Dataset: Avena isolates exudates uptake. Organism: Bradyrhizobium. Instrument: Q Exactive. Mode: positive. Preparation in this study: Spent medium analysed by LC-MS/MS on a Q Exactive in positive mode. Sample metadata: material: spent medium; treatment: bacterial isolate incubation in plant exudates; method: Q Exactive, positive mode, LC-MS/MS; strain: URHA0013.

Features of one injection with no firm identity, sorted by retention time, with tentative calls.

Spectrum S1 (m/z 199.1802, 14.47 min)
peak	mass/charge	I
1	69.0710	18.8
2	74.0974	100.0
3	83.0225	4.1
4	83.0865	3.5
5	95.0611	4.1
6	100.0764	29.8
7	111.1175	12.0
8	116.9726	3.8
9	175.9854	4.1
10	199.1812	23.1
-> Fragments with one fitting formula: 111.1175 C8H15+, 74.0974 C4H12N+, 69.0710 C5H9+. No confident formula. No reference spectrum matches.

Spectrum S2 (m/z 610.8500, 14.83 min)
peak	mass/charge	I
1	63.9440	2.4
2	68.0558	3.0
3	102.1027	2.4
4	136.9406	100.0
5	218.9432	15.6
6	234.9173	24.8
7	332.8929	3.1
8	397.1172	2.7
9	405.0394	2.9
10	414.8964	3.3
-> Reads as inorganic or metal-containing ion.

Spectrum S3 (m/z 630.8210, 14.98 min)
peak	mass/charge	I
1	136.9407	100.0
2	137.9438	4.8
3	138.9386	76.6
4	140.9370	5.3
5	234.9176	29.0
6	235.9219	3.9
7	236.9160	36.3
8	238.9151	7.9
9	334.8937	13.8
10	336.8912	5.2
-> Reads as inorganic or metal-containing ion.

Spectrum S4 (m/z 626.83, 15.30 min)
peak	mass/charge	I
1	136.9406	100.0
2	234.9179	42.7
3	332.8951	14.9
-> Reads as inorganic or metal-containing ion. A better scan would help confirm this.

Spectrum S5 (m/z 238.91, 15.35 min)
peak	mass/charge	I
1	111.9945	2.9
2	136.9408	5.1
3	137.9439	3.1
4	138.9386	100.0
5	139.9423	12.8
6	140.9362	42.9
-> Reads as inorganic or metal-containing ion.

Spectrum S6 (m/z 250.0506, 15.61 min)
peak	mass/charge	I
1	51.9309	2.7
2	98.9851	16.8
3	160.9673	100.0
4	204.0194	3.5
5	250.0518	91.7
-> Reads as inorganic or metal-containing ion.

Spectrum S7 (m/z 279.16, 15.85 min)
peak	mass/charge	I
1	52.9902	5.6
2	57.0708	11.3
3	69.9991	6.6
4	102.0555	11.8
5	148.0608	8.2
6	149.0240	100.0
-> Fragments with one fitting formula: 102.0555 C4H8NO2+, 57.0708 C4H9+. No confident formula. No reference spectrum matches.

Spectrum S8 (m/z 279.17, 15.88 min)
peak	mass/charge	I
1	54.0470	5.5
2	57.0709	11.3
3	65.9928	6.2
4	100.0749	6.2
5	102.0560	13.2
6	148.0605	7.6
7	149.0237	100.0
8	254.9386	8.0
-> Fragments with one fitting formula: 102.0560 C4H8NO2+, 57.0709 C4H9+. No confident formula. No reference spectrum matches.
